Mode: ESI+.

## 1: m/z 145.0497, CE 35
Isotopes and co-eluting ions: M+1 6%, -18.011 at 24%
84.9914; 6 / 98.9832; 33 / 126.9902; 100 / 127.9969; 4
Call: Best ion formula, uncertain: C6H9O4+. This scan alone may not settle the call. Some main peaks are unassigned, so the spectrum may be mixed. Retention 669 s.

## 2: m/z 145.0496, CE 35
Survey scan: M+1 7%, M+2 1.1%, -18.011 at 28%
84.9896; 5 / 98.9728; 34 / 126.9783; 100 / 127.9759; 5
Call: Best ion formula, uncertain: C6H9O4+. This scan alone may not settle the call. Some main peaks are unassigned, so the spectrum may be mixed. Retention 671 s.

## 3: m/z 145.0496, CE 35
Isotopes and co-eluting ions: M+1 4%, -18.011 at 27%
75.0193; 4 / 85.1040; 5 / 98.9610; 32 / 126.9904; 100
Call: Best ion formula, uncertain: C6H9O4+. This scan alone may not settle the call. Some main peaks are unassigned, so the spectrum may be mixed. Retention 660 s.

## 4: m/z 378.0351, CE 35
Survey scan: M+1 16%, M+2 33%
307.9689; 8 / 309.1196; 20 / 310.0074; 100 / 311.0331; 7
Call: Reads as inorganic or metal-containing ion. This scan alone may not settle the call. Confidence 0.78. Retention 677 s.

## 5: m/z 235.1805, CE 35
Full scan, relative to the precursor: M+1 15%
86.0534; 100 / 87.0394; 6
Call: Best ion formula, uncertain: C14H23N2O+. Some main peaks are unassigned, so the spectrum may be mixed. Retention 677 s.

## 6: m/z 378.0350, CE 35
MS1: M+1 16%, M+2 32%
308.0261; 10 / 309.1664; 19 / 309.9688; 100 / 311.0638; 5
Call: Reads as inorganic or metal-containing ion. This scan alone may not settle the call. Confidence 0.78. Retention 671 s.

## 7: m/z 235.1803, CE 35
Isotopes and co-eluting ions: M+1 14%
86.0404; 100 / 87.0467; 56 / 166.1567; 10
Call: Best ion formula, uncertain: C14H23N2O+. Some main peaks are unassigned, so the spectrum may be mixed. Retention 664 s.

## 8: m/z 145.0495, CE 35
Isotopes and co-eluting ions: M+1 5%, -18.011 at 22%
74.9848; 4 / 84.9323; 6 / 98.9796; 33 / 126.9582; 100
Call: Best ion formula, uncertain: C6H9O4+. This scan alone may not settle the call. Some main peaks are unassigned, so the spectrum may be mixed. Retention 664 s.

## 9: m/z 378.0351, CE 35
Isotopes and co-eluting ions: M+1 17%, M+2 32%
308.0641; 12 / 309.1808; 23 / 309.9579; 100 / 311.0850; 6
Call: Reads as inorganic or metal-containing ion. This scan alone may not settle the call. Confidence 0.78. Retention 675 s.

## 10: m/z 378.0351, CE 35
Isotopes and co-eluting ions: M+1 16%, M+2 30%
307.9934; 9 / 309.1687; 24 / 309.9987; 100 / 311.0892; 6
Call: Reads as inorganic or metal-containing ion. This scan alone may not settle the call. Confidence 0.78. Retention 679 s.

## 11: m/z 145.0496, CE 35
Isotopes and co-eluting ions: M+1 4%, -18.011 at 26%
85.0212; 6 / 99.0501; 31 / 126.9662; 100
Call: Best ion formula, uncertain: C6H9O4+. This scan alone may not settle the call. Some main peaks are unassigned, so the spectrum may be mixed. Retention 673 s.

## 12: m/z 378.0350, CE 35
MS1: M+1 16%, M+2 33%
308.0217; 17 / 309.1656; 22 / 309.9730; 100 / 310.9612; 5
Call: Reads as inorganic or metal-containing ion. This scan alone may not settle the call. Confidence 0.78. Retention 659 s.

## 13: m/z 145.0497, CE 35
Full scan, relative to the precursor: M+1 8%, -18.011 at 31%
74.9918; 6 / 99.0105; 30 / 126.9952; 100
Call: Best ion formula, uncertain: C6H9O4+. This scan alone may not settle the call. Some main peaks are unassigned, so the spectrum may be mixed. Retention 678 s.

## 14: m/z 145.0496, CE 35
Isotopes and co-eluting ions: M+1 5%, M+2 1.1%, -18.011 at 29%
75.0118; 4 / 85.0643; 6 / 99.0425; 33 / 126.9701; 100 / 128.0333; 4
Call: Best ion formula, uncertain: C6H9O4+. Some main peaks are unassigned, so the spectrum may be mixed. Retention 662 s.

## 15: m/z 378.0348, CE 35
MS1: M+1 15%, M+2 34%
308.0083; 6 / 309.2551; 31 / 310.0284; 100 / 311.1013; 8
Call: Reads as inorganic or metal-containing ion. This scan alone may not settle the call. Confidence 0.78. Retention 665 s.

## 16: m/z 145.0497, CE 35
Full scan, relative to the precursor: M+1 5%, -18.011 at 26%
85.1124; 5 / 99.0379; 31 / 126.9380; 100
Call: Best ion formula, uncertain: C6H9O4+. This scan alone may not settle the call. Some main peaks are unassigned, so the spectrum may be mixed. Retention 675 s.

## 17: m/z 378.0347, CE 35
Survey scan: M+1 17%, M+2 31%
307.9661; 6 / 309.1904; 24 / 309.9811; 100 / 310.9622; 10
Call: Reads as inorganic or metal-containing ion. Confidence 0.65. Retention 663 s.

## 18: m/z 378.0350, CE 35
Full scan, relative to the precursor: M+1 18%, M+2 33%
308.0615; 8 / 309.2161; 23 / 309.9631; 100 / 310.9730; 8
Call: Reads as inorganic or metal-containing ion. Confidence 0.80. Retention 667 s.

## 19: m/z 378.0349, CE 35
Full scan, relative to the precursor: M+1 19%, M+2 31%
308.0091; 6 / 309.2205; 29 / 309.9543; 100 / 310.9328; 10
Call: Reads as inorganic or metal-containing ion. Confidence 0.80. Retention 673 s.

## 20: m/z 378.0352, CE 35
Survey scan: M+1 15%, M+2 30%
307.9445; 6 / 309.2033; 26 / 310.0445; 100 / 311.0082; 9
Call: Reads as inorganic or metal-containing ion. This scan alone may not settle the call. Confidence 0.78. Retention 669 s.

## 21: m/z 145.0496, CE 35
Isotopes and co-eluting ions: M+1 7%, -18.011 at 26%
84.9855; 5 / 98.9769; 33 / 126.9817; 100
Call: Best ion formula, uncertain: C6H9O4+. This scan alone may not settle the call. Some main peaks are unassigned, so the spectrum may be mixed. Retention 667 s.

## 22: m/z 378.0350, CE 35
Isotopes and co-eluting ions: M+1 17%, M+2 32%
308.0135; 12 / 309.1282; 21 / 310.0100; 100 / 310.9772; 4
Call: Reads as inorganic or metal-containing ion. This scan alone may not settle the call. Confidence 0.78. Retention 661 s.

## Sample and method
Listed for the study as a whole: Jatropha curcas, blank sample
Acquired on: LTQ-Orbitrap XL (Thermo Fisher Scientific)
This injection: tissue: fruit; isolate: KDRI2022_SE15_JC0004; organism: Jatropha curcas; dev stage: stage 4
Project: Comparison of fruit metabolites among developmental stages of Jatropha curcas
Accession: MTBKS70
